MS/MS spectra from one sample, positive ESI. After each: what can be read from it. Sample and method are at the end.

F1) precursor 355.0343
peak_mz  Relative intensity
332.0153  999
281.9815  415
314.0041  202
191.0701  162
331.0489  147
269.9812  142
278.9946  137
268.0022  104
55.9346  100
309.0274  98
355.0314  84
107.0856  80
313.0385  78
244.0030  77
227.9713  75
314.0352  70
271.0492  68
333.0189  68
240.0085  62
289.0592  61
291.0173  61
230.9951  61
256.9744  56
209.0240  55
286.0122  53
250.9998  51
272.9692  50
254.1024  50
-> Reads as metal adduct ion. Eluted at 52 s.

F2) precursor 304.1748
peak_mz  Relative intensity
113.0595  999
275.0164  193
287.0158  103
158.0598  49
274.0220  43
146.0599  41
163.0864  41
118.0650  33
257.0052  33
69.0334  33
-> [M+NH4]+ of C14H22O6, probably C=C(C)C(=O)OCCOCCOCCOC(=O)C(=C)C. Likely class: Carboxylic acids and derivatives. Eluted at 53 s.
Peak assignments: m/z 113.0595 C6H9O2+ (piece *CCOC(=O)C(=C)C); m/z 158.0598 C10H8NO+ (C4H18O5 lost)
Structure candidates for C14H22O6 [M+NH4]+, most likely first: C=C(C)C(=O)OCCOCCOCCOC(=O)C(=C)C: 72%; none of these: 28%

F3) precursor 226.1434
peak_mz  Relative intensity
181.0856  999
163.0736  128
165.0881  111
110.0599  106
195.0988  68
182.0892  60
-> Ion formula probably C12H20NO3+. Eluted at 54 s.
Peak assignments: m/z 110.0599 C6H8NO+ (C6H12O2 lost); m/z 181.0856 C10H13O3+ (C2H7N lost)

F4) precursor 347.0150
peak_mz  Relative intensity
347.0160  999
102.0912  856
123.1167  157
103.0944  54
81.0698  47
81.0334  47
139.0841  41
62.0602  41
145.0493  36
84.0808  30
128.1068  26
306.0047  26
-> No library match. No formula scored well. By mass alone: 123.1167 C9H15+, 102.0912 C5H12NO+, 81.0698 C6H9+, 81.0334 C5H5O+. Eluted at 54 s.

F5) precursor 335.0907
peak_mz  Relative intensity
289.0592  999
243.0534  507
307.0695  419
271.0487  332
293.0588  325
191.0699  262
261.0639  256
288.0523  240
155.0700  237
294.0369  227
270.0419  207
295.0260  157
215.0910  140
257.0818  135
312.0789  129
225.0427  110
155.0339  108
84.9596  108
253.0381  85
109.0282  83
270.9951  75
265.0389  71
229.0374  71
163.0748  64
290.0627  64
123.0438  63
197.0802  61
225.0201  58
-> Reads as metal adduct ion. Eluted at 56 s.

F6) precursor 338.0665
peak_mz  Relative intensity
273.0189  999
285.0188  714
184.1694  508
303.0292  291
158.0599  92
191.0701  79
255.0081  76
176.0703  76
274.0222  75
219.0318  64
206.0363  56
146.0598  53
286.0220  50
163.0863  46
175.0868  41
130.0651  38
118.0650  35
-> Ion C12H18Cl2N3O4+, likely [M+NH4]+ of C12H14Cl2N2O4; structure open. Eluted at 56 s.
Peak assignments: m/z 146.0598 C9H8NO+ (C3H10Cl2N2O3 lost); m/z 158.0599 C10H8NO+ (C2H10Cl2N2O3 lost); m/z 163.0863 C9H11N2O+ (C3H7Cl2NO3 lost); m/z 175.0868 C10H11N2O+ (C2H7Cl2NO3 lost); m/z 176.0703 C10H10NO2+ (C2H8Cl2N2O2 lost); m/z 191.0701 C11H11O3+ (CH7Cl2N3O lost); m/z 206.0363 C11H9ClNO+ (CH9ClN2O3 lost); m/z 219.0318 C11H8ClN2O+ (CH10ClNO3 lost); m/z 255.0081 C11H9Cl2N2O+ (CH9NO3 lost); m/z 273.0189 C11H11Cl2N2O2+ (CH7NO2 lost); m/z 285.0188 C12H11Cl2N2O2+ (2 H2O + NH3 lost); m/z 303.0292 C12H13Cl2N2O3+ (H2O + NH3 lost)
Structure candidates for C12H14Cl2N2O4 [M+NH4]+, most likely first: NC(=O)c1ccc(C(O)C(CO)NC(=O)C(Cl)Cl)cc1: 18%; O=CNc1ccc(C(O)C(CO)NC(=O)C(Cl)Cl)cc1 (in silico): 12%; none of these: 70%

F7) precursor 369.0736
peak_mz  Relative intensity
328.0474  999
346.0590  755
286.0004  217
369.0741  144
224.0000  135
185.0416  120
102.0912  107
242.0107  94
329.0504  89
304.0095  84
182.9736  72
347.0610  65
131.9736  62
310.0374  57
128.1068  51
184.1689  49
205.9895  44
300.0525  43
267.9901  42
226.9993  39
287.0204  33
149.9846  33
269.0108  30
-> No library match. No formula scored well. By mass alone: 128.1068 C7H14NO+, 102.0912 C5H12NO+. Eluted at 57 s.

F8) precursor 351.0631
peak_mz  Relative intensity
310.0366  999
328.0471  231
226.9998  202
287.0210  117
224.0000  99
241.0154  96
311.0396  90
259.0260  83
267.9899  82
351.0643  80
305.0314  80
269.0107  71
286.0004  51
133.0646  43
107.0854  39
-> Reads as iron adduct ion (FeC14H19N2O5+). Eluted at 57 s.

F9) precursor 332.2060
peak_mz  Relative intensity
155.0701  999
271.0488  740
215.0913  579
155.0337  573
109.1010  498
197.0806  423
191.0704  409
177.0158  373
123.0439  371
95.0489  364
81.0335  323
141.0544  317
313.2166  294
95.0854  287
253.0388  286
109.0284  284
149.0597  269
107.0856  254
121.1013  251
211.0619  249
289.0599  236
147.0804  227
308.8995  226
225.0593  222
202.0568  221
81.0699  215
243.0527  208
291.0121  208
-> Ion C16H30NO6+, likely [M+NH4]+ of C16H26O6; structure open. Eluted at 59 s.
Peak assignments: m/z 81.0335 C5H5O+; m/z 81.0699 C6H9+; m/z 95.0489 C6H7O+; m/z 95.0854 C7H11+; m/z 107.0856 C8H11+; m/z 109.0284 C6H5O2+; m/z 109.1010 C8H13+; m/z 121.1013 C9H13+; m/z 123.0439 C7H7O2+; m/z 141.0544 C7H9O3+ (C9H21NO3 lost); m/z 147.0804 C10H11O+ (C6H19NO5 lost); m/z 149.0597 C9H9O2+ (C7H21NO4 lost); m/z 155.0337 C7H7O4+ (C9H23NO2 lost); m/z 155.0701 C8H11O3+ (C8H19NO3 lost); m/z 215.0913 C10H15O5+ (C6H15NO lost)

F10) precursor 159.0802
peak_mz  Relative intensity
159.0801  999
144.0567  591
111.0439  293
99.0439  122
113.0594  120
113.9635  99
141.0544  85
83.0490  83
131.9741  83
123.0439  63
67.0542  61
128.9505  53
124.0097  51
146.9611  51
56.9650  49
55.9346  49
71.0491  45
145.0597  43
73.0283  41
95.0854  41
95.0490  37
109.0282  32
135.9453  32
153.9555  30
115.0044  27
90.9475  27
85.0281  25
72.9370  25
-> Ion C11H11O+, likely [M+H]+ of C11H10O; structure open. Eluted at 60 s.

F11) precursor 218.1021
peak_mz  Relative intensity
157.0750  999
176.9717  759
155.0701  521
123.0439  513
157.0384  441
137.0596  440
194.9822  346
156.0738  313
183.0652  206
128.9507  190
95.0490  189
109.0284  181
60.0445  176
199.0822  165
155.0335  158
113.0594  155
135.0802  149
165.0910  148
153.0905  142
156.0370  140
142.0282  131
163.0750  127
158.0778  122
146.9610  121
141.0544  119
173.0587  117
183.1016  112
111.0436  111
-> Ion C9H16NO5+, likely [M+NH4]+ of C9H12O5; structure open. Eluted at 60 s.

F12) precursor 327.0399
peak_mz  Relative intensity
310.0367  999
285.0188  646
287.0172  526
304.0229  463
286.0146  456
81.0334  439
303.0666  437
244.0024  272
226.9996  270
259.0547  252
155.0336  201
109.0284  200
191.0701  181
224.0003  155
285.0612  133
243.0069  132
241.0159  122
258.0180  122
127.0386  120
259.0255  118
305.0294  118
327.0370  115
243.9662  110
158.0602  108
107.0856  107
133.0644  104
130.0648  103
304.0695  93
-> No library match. No formula scored well. By mass alone: 127.0386 C6H7O3+, 109.0284 C6H5O2+, 107.0856 C8H11+, 81.0334 C5H5O+. Eluted at 61 s.

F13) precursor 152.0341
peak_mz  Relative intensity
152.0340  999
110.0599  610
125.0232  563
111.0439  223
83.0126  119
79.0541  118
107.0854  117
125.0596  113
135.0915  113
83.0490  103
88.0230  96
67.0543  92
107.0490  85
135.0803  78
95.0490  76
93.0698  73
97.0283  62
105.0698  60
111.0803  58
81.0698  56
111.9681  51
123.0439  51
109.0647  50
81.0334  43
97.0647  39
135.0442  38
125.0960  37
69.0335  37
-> Ion formula probably C7H6NO3+. This ion alone may not settle the call. Eluted at 62 s.

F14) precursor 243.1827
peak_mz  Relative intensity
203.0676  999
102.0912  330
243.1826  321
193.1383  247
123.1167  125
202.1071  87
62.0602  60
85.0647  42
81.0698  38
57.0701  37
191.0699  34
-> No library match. No formula scored well. By mass alone: 123.1167 C9H15+, 102.0912 C5H12NO+, 62.0602 C2H8NO+. Eluted at 62 s.

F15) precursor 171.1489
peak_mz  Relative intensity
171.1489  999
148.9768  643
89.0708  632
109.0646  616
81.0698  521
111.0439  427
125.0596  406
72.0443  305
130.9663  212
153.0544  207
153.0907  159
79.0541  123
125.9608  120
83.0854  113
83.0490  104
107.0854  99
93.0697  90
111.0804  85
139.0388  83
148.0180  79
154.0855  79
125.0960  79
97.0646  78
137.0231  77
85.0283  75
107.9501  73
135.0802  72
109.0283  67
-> Ion formula probably C9H19N2O+. Eluted at 63 s.

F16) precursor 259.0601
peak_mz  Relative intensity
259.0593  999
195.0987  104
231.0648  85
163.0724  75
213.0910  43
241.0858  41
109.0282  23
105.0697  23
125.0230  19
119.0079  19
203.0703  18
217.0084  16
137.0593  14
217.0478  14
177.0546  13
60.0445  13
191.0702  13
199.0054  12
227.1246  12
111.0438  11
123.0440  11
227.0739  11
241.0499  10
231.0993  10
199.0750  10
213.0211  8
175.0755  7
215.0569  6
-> The ion is C14H11O5+. This scan alone may not settle the call. Eluted at 63 s.

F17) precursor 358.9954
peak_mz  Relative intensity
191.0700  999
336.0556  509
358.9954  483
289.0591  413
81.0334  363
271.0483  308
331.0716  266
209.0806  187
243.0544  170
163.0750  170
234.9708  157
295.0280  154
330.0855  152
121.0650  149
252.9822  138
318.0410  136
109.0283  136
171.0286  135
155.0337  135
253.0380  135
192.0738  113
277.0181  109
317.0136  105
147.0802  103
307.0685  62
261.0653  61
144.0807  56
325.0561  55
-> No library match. No formula scored well. By mass alone: 155.0337 C7H7O4+, 144.0807 C10H10N+, 121.0650 C8H9O+, 109.0283 C6H5O2+, 81.0334 C5H5O+. Eluted at 63 s.

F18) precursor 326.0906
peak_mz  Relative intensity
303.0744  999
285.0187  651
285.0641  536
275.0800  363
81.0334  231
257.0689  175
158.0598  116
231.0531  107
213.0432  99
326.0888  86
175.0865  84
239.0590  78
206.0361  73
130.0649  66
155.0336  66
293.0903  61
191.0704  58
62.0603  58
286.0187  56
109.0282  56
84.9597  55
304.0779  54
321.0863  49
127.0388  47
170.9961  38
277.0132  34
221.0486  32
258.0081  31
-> Reads as metal adduct ion. Eluted at 67 s.

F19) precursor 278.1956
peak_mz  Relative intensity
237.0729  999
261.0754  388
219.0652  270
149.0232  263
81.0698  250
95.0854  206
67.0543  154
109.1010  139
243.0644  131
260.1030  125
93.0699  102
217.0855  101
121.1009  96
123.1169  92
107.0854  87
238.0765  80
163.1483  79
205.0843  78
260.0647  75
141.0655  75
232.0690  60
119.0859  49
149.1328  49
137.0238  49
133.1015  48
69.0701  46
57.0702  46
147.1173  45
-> Ion formula probably C13H28NO5+. This ion alone may not settle the call. Some main peaks are unassigned, so the spectrum may be mixed. Eluted at 72 s.

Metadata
Organism: Alternaria
Acquired on: Q Exactive
Run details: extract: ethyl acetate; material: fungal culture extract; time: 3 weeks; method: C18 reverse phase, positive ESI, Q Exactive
Project: Chemical and Genetic Fungal Diversity
